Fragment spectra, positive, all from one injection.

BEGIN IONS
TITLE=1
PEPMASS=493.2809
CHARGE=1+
493.2809 100 C28H37N4O4+ (precursor)
476.2541 4 C28H34N3O4+ (loss of NH3)
464.2544 8 C27H34N3O4+ (loss of CH3N)
450.2384 5 C26H32N3O4+ (loss of C2H5N)
419.1960 3 C25H27N2O4+ (loss of C3H10N2)
322.1432 5 C18H18N4O2+•
266.0891 8
265.0858 32 C17H13O3+
253.0860 3 C16H13O3+
252.0736 3
251.0701 13 C16H11O3+
229.2021 9 C11H25N4O+
214.1914 5 C11H24N3O+
212.1756 4 C11H22N3O+
155.1179 21 C8H15N2O+
129.1387 4 C7H17N2+
120.0575 7 C8H8O+•
119.0494 9 C8H7O+
112.1124 5 C7H14N+
100.0762 5 C5H10NO+
98.0969 8 C6H12N+
84.0813 3 C5H10N+
END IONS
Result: Tentatively O=C1C2c3cc(ccc3OC2c2ccc(O)cc2)C2CC(O)=NCCCN1CCCCNCCCN2 or a related isomer (C28H36N4O4, [M+H]+). Likely class: 2-arylbenzofuran flavonoids. Retention 2.2 min.
Ranked candidates for C28H36N4O4 [M+H]+: O=C1C2c3cc(ccc3OC2c2ccc(O)cc2)C2CC(O)=NCCCN1CCCCNCCCN2 0.35; O=C1CC2NCCCNCCCCN(CCCN1)C(=O)C=Cc1ccc(O)c(c1)Oc1ccc2cc1 0.12; O=C1CC2NCCCNCCCCN(CCCN1)C(=O)C1c3c(cccc32)OC1c1ccc(O)cc1 0.11; O=C1CC2NCCCCNCCCN(CCCN1)C(=O)C1c3cc2ccc3OC1c1ccc(O)cc1 0.06; something else 0.36

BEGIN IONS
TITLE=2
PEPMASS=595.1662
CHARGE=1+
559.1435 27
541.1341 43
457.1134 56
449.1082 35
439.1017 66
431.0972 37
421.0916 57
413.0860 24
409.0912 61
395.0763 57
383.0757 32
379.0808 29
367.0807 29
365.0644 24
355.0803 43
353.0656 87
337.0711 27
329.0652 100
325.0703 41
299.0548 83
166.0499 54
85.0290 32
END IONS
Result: Ion formula C27H31O15+; adduct and structure open. Retention 2.3 min.

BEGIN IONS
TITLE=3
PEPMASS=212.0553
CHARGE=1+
195.0482 9
194.0447 72 C9H8NO4+ (loss of H2O)
167.0533 11
166.0498 100 C8H8NO3+ (loss of CH2O2)
151.0263 7
149.0471 5
141.0545 2
138.0549 14 C7H8NO2+ (loss of C2H2O3)
123.0442 12 C7H7O2+ (loss of C2H3NO3)
122.0602 11 C7H8NO+ (loss of C2H2O4)
111.0636 2
110.0603 33 C6H8NO+
95.0496 18 C6H7O+
95.0371 2
END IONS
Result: [M+H]+ of C9H9NO5, probably DIMBOA, COc1ccc2c(c1)OC(O)C(=O)N2O. Retention 2.2 min.
Ranked candidates for C9H9NO5 [M+H]+: DIMBOA, COc1ccc2c(c1)OC(O)C(=O)N2O 0.80; something else 0.20

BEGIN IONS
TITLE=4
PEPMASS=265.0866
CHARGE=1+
265.0900 30
248.0633 5
247.0638 19
237.0908 4
224.0555 6
219.0839 5
219.0672 4
197.0665 3
196.0635 23
181.0497 19
178.0523 4
163.0388 9 C9H7O3+
146.0363 23 C9H6O2+•
145.0284 10 C9H5O2+
137.0474 3
121.0620 9
120.0575 82 C8H8O+•
119.0494 100 C8H7O+
117.0337 6 C8H5O+
97.0289 12 C5H5O2+
92.0590 4
91.0548 42 C7H7+
END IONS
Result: Ion formula C17H13O3+; adduct and structure open. This scan alone may not settle the call. Retention 2.2 min.

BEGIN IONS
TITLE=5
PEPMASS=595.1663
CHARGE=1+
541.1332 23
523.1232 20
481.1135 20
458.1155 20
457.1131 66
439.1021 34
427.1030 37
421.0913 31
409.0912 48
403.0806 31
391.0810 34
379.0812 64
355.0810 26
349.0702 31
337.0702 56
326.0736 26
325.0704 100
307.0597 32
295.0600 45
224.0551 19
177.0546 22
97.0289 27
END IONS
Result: Ion formula C27H31O15+; adduct and structure open. Retention 2.1 min.

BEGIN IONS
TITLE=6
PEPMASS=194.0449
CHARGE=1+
194.0447 80 C9H8NO4+ (precursor)
178.0495 75
177.0546 59
167.0533 10
166.0498 100 C8H8NO3+ (loss of CO)
163.0390 3
153.0546 5
151.0264 8
150.0549 54 C8H8NO2+ (loss of CO2)
149.0597 4
149.0471 13 C8H7NO2+•
145.0284 37
138.0550 8 C7H8NO2+ (loss of C2O2)
135.0316 3
123.0442 7 C7H7O2+ (loss of C2HNO2)
122.0602 11 C7H8NO+ (loss of C2O3)
117.0337 5 C8H5O+ (loss of CH3NO3)
111.0637 4
110.0603 50 C6H8NO+ (loss of C3O3)
107.0369 3
95.0496 21 C6H7O+ (loss of C3HNO3)
95.0370 4
END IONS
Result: Ion formula C9H8NO4+; adduct and structure open. Retention 2.1 min.
Ranked candidates for C9H9NO5 [M+H-H2O]+: DIMBOA, COc1ccc2c(c1)OC(O)C(=O)N2O 0.30; something else 0.70

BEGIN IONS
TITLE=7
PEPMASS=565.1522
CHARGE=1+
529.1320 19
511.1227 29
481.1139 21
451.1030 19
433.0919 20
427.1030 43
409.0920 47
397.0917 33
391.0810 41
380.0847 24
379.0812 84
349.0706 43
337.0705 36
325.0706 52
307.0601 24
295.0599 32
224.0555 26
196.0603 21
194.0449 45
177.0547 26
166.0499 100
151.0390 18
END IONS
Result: Ion formula C26H29O14+; adduct and structure open. Some main peaks are unassigned, so the spectrum may be mixed. Retention 2.1 min.

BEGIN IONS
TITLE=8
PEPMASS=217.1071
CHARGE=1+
217.1070 72 C10H17O5+ (precursor)
199.0966 10 C10H15O4+ (loss of H2O)
174.0842 10
173.0809 93 C8H13O4+ (loss of C2H4O)
158.0811 2
156.0736 11
155.0703 100 C8H11O3+ (loss of C2H6O2)
147.0653 2
129.0547 24 C6H9O3+ (loss of C4H8O2)
127.0755 5 C7H11O2+ (loss of C3H6O3)
113.0599 2
112.0477 5
111.0444 60 C6H7O2+
101.0601 15 C5H9O2+
89.0602 12 C4H9O2+
89.0238 3
87.0446 3
85.0654 3
83.0497 15 C5H7O+
END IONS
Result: Tentatively Lactone G (AA-DEG), O=C1CCCCC(=O)OCCOCCO1 or a related isomer (C10H16O5, [M+H]+). Retention 2.2 min.
Ranked candidates for C10H16O5 [M+H]+: Lactone G (AA-DEG), O=C1CCCCC(=O)OCCOCCO1 0.31; something else 0.69

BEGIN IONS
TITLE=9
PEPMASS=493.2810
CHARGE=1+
493.2809 100 C28H37N4O4+ (precursor)
476.2546 5 C28H34N3O4+ (loss of NH3)
465.2574 4
464.2545 10 C27H34N3O4+ (loss of CH3N)
450.2383 6 C26H32N3O4+ (loss of C2H5N)
419.1962 4 C25H27N2O4+ (loss of C3H10N2)
322.1433 6
266.0892 9
265.0857 40 C17H13O3+
253.0861 3 C16H13O3+
251.0701 16 C16H11O3+
229.2022 16 C11H25N4O+
214.1913 7 C11H24N3O+
212.1756 5 C11H22N3O+
155.1179 23 C8H15N2O+
129.1387 5 C7H17N2+
120.0575 6 C8H8O+•
119.0494 9 C8H7O+
112.1123 7 C7H14N+
100.0761 6 C5H10NO+
98.0969 10 C6H12N+
84.0814 4 C5H10N+
END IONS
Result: Tentatively O=C1C2c3cc(ccc3OC2c2ccc(O)cc2)C2CC(O)=NCCCN1CCCCNCCCN2 or a related isomer (C28H36N4O4, [M+H]+). Retention 2.1 min.
Ranked candidates for C28H36N4O4 [M+H]+: O=C1C2c3cc(ccc3OC2c2ccc(O)cc2)C2CC(O)=NCCCN1CCCCNCCCN2 0.35; O=C1CC2NCCCNCCCCN(CCCN1)C(=O)C=Cc1ccc(O)c(c1)Oc1ccc2cc1 0.12; O=C1CC2NCCCNCCCCN(CCCN1)C(=O)C1c3c(cccc32)OC1c1ccc(O)cc1 0.11; O=C1CC2NCCCCNCCCN(CCCN1)C(=O)C1c3cc2ccc3OC1c1ccc(O)cc1 0.06; something else 0.36

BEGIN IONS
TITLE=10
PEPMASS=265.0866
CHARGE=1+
248.0628 8
247.0644 31
224.0558 11
220.0642 5
219.0681 7
205.0894 5
203.1100 7
196.0604 44
181.0496 23
178.0522 6
175.0779 5
163.0389 10 C9H7O3+
151.0407 6
147.0459 6
146.0363 22 C9H6O2+•
145.0303 8
137.0491 7
121.0618 5
120.0576 76 C8H8O+•
119.0495 100 C8H7O+
97.0300 19
91.0548 35 C7H7+
END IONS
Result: Best ion formula, uncertain: C17H13O3+. This scan alone may not settle the call. Retention 2.1 min.

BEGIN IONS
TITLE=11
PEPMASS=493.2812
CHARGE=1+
493.2808 100 C28H37N4O4+ (precursor)
476.2542 5 C28H34N3O4+ (loss of NH3)
464.2544 8 C27H34N3O4+ (loss of CH3N)
450.2383 5 C26H32N3O4+ (loss of C2H5N)
419.1964 3 C25H27N2O4+ (loss of C3H10N2)
322.1435 5
266.0893 7
265.0858 36 C17H13O3+
253.0858 3 C16H13O3+
252.0735 3
251.0701 17 C16H11O3+
229.2021 11 C11H25N4O+
214.1914 7 C11H24N3O+
212.1758 4 C11H22N3O+
155.1178 21 C8H15N2O+
129.1387 4 C7H17N2+
120.0575 6 C8H8O+•
119.0494 10 C8H7O+
112.1124 7 C7H14N+
100.0761 8 C5H10NO+
98.0968 10 C6H12N+
84.0814 5 C5H10N+
END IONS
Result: Tentatively O=C1C2c3cc(ccc3OC2c2ccc(O)cc2)C2CC(O)=NCCCN1CCCCNCCCN2 or a related isomer (C28H36N4O4, [M+H]+). Likely class: 2-arylbenzofuran flavonoids. Retention 2.0 min.
Ranked candidates for C28H36N4O4 [M+H]+: O=C1C2c3cc(ccc3OC2c2ccc(O)cc2)C2CC(O)=NCCCN1CCCCNCCCN2 0.35; O=C1CC2NCCCNCCCCN(CCCN1)C(=O)C=Cc1ccc(O)c(c1)Oc1ccc2cc1 0.12; O=C1CC2NCCCNCCCCN(CCCN1)C(=O)C1c3c(cccc32)OC1c1ccc(O)cc1 0.11; O=C1CC2NCCCCNCCCN(CCCN1)C(=O)C1c3cc2ccc3OC1c1ccc(O)cc1 0.06; something else 0.36

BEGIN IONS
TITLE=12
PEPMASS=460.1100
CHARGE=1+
272.0633 11
271.0599 100 C15H11O5+
224.0551 3
212.0554 2
196.0607 4
195.0482 7
194.0448 58 C9H8NO4+
166.0499 14 C8H8NO3+
127.0391 6 C6H7O3+
110.0604 4 C6H8NO+
109.0287 5 C6H5O2+
105.0186 3
97.0289 4 C5H5O2+
85.0290 5 C4H5O2+
END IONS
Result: Likely formula C18H21NO13 ([M+H]+, ion C18H22NO13+). This scan alone may not settle the call. Retention 2.4 min.
Ranked candidates for C18H21NO13 [M+H]+: COc1ccc2c(c1)OC(OC1OC(COC(=O)CC(=O)O)C(O)C(O)C1O)C(=O)N2O (in silico) 0.16; something else 0.84

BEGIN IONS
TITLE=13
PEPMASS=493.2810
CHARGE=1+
493.2808 100 C28H37N4O4+ (precursor)
476.2541 5 C28H34N3O4+ (loss of NH3)
465.2572 4
464.2544 8 C27H34N3O4+ (loss of CH3N)
450.2383 6 C26H32N3O4+ (loss of C2H5N)
419.1952 4
322.1431 6 C18H18N4O2+•
266.0891 8
265.0858 40 C17H13O3+
252.0734 3
251.0701 17 C16H11O3+
229.2022 13 C11H25N4O+
214.1913 6 C11H24N3O+
212.1757 5 C11H22N3O+
155.1178 25 C8H15N2O+
129.1388 5 C7H17N2+
120.0575 8 C8H8O+•
119.0494 11 C8H7O+
112.1124 7 C7H14N+
100.0761 7 C5H10NO+
98.0969 11 C6H12N+
84.0813 4 C5H10N+
END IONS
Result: Tentatively O=C1C2c3cc(ccc3OC2c2ccc(O)cc2)C2CC(O)=NCCCN1CCCCNCCCN2 or a related isomer (C28H36N4O4, [M+H]+). Likely class: 2-arylbenzofuran flavonoids. Retention 2.3 min.
Ranked candidates for C28H36N4O4 [M+H]+: O=C1C2c3cc(ccc3OC2c2ccc(O)cc2)C2CC(O)=NCCCN1CCCCNCCCN2 0.35; O=C1CC2NCCCNCCCCN(CCCN1)C(=O)C=Cc1ccc(O)c(c1)Oc1ccc2cc1 0.12; O=C1CC2NCCCNCCCCN(CCCN1)C(=O)C1c3c(cccc32)OC1c1ccc(O)cc1 0.11; O=C1CC2NCCCCNCCCN(CCCN1)C(=O)C1c3cc2ccc3OC1c1ccc(O)cc1 0.06; something else 0.36

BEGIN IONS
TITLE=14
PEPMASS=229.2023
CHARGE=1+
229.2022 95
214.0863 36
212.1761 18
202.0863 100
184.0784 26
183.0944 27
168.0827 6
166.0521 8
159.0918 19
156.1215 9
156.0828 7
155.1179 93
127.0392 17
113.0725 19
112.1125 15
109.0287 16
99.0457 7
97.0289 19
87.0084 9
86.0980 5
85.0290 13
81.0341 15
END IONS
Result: Ion formula C11H25N4O+; adduct and structure open. This scan alone may not settle the call. Some main peaks are unassigned, so the spectrum may be mixed. Retention 2.1 min.

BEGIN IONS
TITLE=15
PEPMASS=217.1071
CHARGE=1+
217.1069 72 C10H17O5+ (precursor)
199.0964 10 C10H15O4+ (loss of H2O)
174.0842 9
173.0808 95 C8H13O4+ (loss of C2H4O)
156.0736 11
155.0702 100 C8H11O3+ (loss of C2H6O2)
129.0547 21 C6H9O3+ (loss of C4H8O2)
127.0755 5 C7H11O2+ (loss of C3H6O3)
112.0477 5
111.0443 66 C6H7O2+
101.0601 15 C5H9O2+
89.0602 11 C4H9O2+
89.0238 3
87.0446 3
85.0653 3
83.0497 16 C5H7O+
END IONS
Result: Tentatively Lactone G (AA-DEG), O=C1CCCCC(=O)OCCOCCO1 or a related isomer (C10H16O5, [M+H]+). Retention 2.3 min.
Ranked candidates for C10H16O5 [M+H]+: Lactone G (AA-DEG), O=C1CCCCC(=O)OCCOCCO1 0.31; something else 0.69

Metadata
Organism or sample type: Zea mays
MS platform: Q-Exactive
Health: healthy
Method: Q-Exactive LC-MS/MS
Title: 3D-Maize I
Repository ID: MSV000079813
